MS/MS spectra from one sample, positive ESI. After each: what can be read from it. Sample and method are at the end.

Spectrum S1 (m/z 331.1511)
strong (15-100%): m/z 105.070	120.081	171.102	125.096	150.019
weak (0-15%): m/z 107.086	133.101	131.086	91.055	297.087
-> Fragments with one fitting formula: 171.102 C9H15O3+, 133.101 C10H13+, 131.086 C10H11+, 125.096 C8H13O+, 120.081 C8H10N+, 107.086 C8H11+, 105.070 C8H9+, 91.055 C7H7+. Formula candidates: C14H23N2O7+ (96% of fragment height). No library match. Elutes at 670 s.

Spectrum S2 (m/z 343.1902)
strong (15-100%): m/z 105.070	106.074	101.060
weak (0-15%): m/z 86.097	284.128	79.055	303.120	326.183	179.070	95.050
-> C21H27O4+; most likely C21H26O4 as [M+H]+. No structure assigned. Elutes at 671 s.
Peaks: m/z 79.055 C6H7+; m/z 101.060 C5H9O2+; m/z 105.070 C8H9+

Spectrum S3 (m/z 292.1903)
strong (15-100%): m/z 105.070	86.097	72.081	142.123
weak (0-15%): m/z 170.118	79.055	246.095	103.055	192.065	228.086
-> Formula candidates: C17H26NO3+ (84% of fragment height). The first would be C17H25NO3 as [M+H]+. If C17H26NO3+: main product ions: 170.118 C9H16NO2+, 142.123 C8H16NO+, 105.070 C8H9+, 86.097 C5H12N+, 72.081 C4H10N+. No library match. Elutes at 672 s.

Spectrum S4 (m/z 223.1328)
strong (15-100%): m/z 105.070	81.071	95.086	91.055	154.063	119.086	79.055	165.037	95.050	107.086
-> Fragments with one fitting formula: 119.086 C9H11+, 107.086 C8H11+, 105.070 C8H9+, 95.086 C7H11+, 95.050 C6H7O+, 91.055 C7H7+, 81.071 C6H9+, 79.055 C6H7+. No confident formula. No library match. Elutes at 672 s.

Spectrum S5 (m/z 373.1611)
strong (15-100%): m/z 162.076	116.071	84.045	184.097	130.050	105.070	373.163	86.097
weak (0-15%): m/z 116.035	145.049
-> Ion formula probably C16H25N2O8+. Elutes at 673 s.
Peaks: m/z 84.045 C4H6NO+; m/z 86.097 C5H12N+; m/z 105.070 C8H9+; m/z 116.035 C4H6NO3+; m/z 116.071 C5H10NO2+; m/z 130.050 C5H8NO3+; m/z 145.049 C6H9O4+; m/z 162.076 C6H12NO4+; m/z 184.097 C9H14NO3+ (loss of C7H11NO5); m/z 373.163 C16H25N2O8+ (precursor)

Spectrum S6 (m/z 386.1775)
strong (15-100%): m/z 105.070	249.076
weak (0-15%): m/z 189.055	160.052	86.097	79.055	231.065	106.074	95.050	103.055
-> Fragments with one fitting formula: 105.070 C8H9+, 86.097 C5H12N+. No confident formula. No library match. Elutes at 673 s.

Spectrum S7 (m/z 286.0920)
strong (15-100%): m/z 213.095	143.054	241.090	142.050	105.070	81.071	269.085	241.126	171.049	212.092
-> Precursor loses C2H2O3 to 212.092. Fragments with one fitting formula: 142.050 C6H8NO3+, 105.070 C8H9+, 81.071 C6H9+. No confident formula. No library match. Elutes at 674 s.

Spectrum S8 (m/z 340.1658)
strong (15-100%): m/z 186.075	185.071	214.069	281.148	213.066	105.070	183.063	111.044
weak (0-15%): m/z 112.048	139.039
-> Ion formula probably C19H22N3O3+. Some main peaks are unassigned, so the spectrum may be mixed. Elutes at 675 s.

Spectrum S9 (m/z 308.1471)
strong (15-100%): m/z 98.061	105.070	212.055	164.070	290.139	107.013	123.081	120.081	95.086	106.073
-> Ion formula probably C16H22NO5+. Elutes at 676 s.
Peaks: m/z 95.086 C7H11+; m/z 98.061 C5H8NO+; m/z 105.070 C8H9+; m/z 120.081 C8H10N+ (loss of C8H12O5); m/z 123.081 C8H11O+ (loss of C8H11NO4); m/z 164.070 C9H10NO2+ (loss of C7H12O3); m/z 212.055 C9H10NO5+ (loss of C7H12); m/z 290.139 C16H20NO4+ (loss of H2O)

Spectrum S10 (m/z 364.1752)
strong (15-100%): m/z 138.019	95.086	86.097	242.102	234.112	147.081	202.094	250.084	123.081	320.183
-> C19H26NO6+; most likely C19H25NO6 as [M+H]+. No structure assigned. Elutes at 676 s.
Peaks: m/z 86.097 C5H12N+; m/z 95.086 C7H11+; m/z 123.081 C8H11O+; m/z 138.019 C6H4NO3+; m/z 147.081 C10H11O+; m/z 242.102 C11H16NO5+ (loss of C8H10O); m/z 250.084 C13H14O5+•

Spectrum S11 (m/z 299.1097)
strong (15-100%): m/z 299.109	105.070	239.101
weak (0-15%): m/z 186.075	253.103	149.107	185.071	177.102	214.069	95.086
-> Fragments with one fitting formula: 149.107 C9H13N2+, 105.070 C8H9+, 95.086 C7H11+. Formula candidates: C10H15N6O5+ (76% of fragment height). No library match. Elutes at 677 s.

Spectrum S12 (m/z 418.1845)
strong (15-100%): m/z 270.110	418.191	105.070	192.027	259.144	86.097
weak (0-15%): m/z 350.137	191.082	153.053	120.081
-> Fragments with one fitting formula: 120.081 C8H10N+, 105.070 C8H9+, 86.097 C5H12N+. No confident formula. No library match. Elutes at 678 s.

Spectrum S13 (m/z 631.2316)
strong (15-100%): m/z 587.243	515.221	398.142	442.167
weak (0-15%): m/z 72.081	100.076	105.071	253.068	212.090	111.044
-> Precursor loses CO2 to 587.243. Fragments with one fitting formula: 111.044 C6H7O2+, 105.071 C8H9+, 100.076 C5H10NO+, 72.081 C4H10N+. No confident formula. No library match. Elutes at 678 s.

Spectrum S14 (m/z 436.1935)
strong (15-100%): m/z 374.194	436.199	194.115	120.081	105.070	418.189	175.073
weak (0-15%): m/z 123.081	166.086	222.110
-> Fragments with one fitting formula: 123.081 C8H11O+, 120.081 C8H10N+, 105.070 C8H9+. No confident formula. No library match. Elutes at 678 s.

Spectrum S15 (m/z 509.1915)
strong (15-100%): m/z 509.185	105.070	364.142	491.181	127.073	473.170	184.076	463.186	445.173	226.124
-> Precursor loses H2O to 491.181, 2 H2O to 473.170, CH2O2 to 463.186. Fragments with one fitting formula: 105.070 C8H9+. Formula candidates: C25H30N2NaO8+ (100% of fragment height). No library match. Elutes at 679 s.

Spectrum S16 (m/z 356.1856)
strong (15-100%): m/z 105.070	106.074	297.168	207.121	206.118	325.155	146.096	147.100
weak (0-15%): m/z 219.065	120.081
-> Composition C21H26NO4+; not identified further. Some main peaks are unassigned, so the spectrum may be mixed. Elutes at 681 s.

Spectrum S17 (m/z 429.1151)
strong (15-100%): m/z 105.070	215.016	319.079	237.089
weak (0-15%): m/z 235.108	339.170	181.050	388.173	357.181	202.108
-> Fragments with one fitting formula: 105.070 C8H9+. No confident formula. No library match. Elutes at 682 s.

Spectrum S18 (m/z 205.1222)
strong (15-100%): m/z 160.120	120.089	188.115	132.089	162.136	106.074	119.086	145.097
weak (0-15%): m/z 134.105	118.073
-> Composition C13H17O2+; not identified further. Some main peaks are unassigned, so the spectrum may be mixed. Elutes at 682 s.

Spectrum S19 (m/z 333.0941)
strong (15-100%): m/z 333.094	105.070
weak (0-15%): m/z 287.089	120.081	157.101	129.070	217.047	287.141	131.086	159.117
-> Precursor loses CH2O2 to 287.089. Formula candidates: C13H21N2O4S2+ (91% of fragment height); C15H18NaO7+ (85% of fragment height). The first would be C13H20N2O4S2 as [M+H]+. If C13H21N2O4S2+: assigned ions: 287.089 C12H19N2O2S2+, 217.047 C8H13N2OS2+, 159.117 C12H15+, 157.101 C12H13+, 131.086 C10H11+, 129.070 C10H9+, 120.081 C8H10N+, 105.070 C8H9+. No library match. Elutes at 683 s.

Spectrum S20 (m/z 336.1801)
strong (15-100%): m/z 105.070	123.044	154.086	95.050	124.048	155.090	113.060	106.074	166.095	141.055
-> Ion formula probably C18H26NO5+. Elutes at 684 s.
Peaks: m/z 95.050 C6H7O+; m/z 105.070 C8H9+; m/z 113.060 C6H9O2+; m/z 123.044 C7H7O2+; m/z 141.055 C7H9O3+ (loss of C11H17NO2); m/z 154.086 C8H12NO2+ (loss of C10H14O3)

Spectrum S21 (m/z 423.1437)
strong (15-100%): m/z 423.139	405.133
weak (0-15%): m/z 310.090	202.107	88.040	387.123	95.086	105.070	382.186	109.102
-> Precursor loses H2O to 405.133. Fragments with one fitting formula: 105.070 C8H9+, 95.086 C7H11+, 88.040 C3H6NO2+. Formula candidates: C16H27N2O9S+ (84% of fragment height). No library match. Elutes at 684 s.

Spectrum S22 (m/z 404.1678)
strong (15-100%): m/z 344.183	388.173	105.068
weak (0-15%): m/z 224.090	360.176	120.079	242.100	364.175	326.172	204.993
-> Ion formula probably C19H27NNaO7+. This ion alone may not settle the call. Elutes at 685 s.
Peaks: m/z 120.079 C6H11NNa+; m/z 224.090 C9H15NNaO4+ (loss of C10H12O3); m/z 242.100 C9H17NNaO5+ (loss of C10H10O2); m/z 364.175 C19H26NO6+ (loss of HNaO)

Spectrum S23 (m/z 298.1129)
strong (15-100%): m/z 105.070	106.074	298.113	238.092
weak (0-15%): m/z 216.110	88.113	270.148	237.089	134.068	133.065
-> Precursor loses C2H4O2 to 238.092. Fragments with one fitting formula: 105.070 C8H9+, 88.113 C5H14N+. No confident formula. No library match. Elutes at 685 s.

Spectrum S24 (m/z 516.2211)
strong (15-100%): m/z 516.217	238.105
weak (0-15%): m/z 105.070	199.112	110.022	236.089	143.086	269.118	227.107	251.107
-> Fragments with one fitting formula: 143.086 C11H11+, 105.070 C8H9+. No confident formula. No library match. Elutes at 690 s.

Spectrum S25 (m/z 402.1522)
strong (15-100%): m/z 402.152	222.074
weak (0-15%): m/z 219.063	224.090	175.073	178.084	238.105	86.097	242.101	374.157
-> Ion formula probably C19H25NNaO7+. This ion alone may not settle the call. Elutes at 690 s.
Peaks: m/z 86.097 C5H12N+; m/z 175.073 C9H12NaO2+; m/z 178.084 C8H13NNaO2+; m/z 219.063 C10H12NaO4+ (loss of C9H13NO3); m/z 222.074 C9H13NNaO4+ (loss of C10H12O3); m/z 224.090 C9H15NNaO4+ (loss of C10H10O3); m/z 238.105 C10H17NNaO4+ (loss of C9H8O3); m/z 242.101 C9H17NNaO5+ (loss of C10H8O2); m/z 402.152 C19H25NNaO7+ (precursor)

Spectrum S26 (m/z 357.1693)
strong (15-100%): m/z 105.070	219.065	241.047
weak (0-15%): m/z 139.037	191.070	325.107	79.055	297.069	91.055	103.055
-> Ion formula probably C21H25O5+. Elutes at 692 s.
Peaks: m/z 105.070 C8H9+; m/z 191.070 C11H11O3+ (loss of C10H14O2); m/z 219.065 C12H11O4+ (loss of C9H14O)

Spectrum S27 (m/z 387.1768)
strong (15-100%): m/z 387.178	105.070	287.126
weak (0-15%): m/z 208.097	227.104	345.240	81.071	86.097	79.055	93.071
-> Fragments with one fitting formula: 105.070 C8H9+, 93.071 C7H9+, 86.097 C5H12N+, 81.071 C6H9+, 79.055 C6H7+. No confident formula. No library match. Elutes at 694 s.

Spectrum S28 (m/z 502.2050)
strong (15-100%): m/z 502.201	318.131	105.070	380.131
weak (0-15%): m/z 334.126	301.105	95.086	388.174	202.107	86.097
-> Fragments with one fitting formula: 105.070 C8H9+, 95.086 C7H11+, 86.097 C5H12N+. Formula candidates: C30H32NO4S+ (92% of fragment height); C24H33NNaO9+ (92% of fragment height). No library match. Elutes at 695 s.

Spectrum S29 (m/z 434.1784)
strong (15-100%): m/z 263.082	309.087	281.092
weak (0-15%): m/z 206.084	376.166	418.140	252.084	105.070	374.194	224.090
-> Fragments with one fitting formula: 105.070 C8H9+. No confident formula. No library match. Elutes at 696 s.

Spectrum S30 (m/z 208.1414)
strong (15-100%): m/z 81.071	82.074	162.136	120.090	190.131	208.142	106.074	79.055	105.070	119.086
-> Precursor loses H2O to 190.131, CH2O2 to 162.136. Fragments with one fitting formula: 81.071 C6H9+. No confident formula. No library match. Elutes at 699 s.

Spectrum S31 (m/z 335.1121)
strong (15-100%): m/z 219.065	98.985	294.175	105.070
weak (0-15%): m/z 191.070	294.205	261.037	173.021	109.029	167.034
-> C17H19O7+; most likely C17H18O7 as [M+H]+. No structure assigned. This ion alone may not settle the call. Elutes at 700 s.
Peaks: m/z 105.070 C8H9+; m/z 191.070 C11H11O3+ (loss of C6H8O4); m/z 219.065 C12H11O4+ (loss of C5H8O3)

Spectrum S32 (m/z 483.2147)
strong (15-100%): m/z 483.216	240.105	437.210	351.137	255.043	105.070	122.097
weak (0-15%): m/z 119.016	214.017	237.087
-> C23H35N2O7S+; most likely C23H34N2O7S as [M+H]+. No structure assigned. Elutes at 701 s.
Peaks: m/z 105.070 C8H9+; m/z 119.016 C4H7O2S+; m/z 122.097 C8H12N+; m/z 214.017 C8H8NO4S+; m/z 237.087 C11H13N2O4+; m/z 240.105 C12H18NO2S+; m/z 255.043 C10H11N2O4S+; m/z 351.137 C17H23N2O4S+ (loss of C6H12O3); m/z 437.210 C22H33N2O5S+ (loss of CH2O2); m/z 483.216 C23H35N2O7S+ (precursor)

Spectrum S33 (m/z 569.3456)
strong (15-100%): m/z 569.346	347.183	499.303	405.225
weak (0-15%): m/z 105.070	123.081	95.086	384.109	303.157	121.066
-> Ion formula probably C32H50NaO7+. Elutes at 702 s.
Peaks: m/z 95.086 C7H11+; m/z 105.070 C8H9+; m/z 121.066 C8H9O+; m/z 123.081 C8H11O+; m/z 303.157 C16H24NaO4+; m/z 347.183 C18H28NaO5+; m/z 405.225 C21H34NaO6+ (loss of C11H16O); m/z 499.303 C28H44NaO6+ (loss of C4H6O); m/z 569.346 C32H50NaO7+ (precursor)

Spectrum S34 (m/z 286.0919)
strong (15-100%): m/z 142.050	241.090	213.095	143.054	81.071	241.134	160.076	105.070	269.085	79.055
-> Fragments with one fitting formula: 142.050 C6H8NO3+, 105.070 C8H9+, 81.071 C6H9+, 79.055 C6H7+. No confident formula. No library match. Elutes at 702 s.

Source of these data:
Organism listed for the study: Streptomyces
Instrument: Q Exactive
Extract: methanol
Genotype: wild type
Title: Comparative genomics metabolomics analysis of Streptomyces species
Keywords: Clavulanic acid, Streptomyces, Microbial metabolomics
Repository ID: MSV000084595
